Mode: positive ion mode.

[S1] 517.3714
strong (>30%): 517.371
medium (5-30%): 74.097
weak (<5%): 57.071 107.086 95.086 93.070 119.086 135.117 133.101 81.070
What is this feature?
Ion formula probably C26H54NaO8+. This ion alone may not settle the call. Observed at 578 s.

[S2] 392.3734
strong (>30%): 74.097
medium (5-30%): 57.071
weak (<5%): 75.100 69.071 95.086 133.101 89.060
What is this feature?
Ion formula probably C22H50NO4+. Confidence 0.61. Observed at 578 s.
Peak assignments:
57.071 C4H9+

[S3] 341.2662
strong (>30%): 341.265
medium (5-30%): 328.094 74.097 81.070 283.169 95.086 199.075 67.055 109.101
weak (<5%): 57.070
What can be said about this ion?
Ion formula probably C18H38NaO4+. This ion alone may not settle the call. Observed at 578 s.

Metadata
Source given for the study: environmental samples
Acquired on: Q Exactive HF
Preparation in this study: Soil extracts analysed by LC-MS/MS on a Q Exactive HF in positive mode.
This injection: setting: forest; material: forest soil; method: positive mode LC-MS/MS, Q Exactive HF
Data set: Tuebingen Forest Soil Meta-Metabolome
Repository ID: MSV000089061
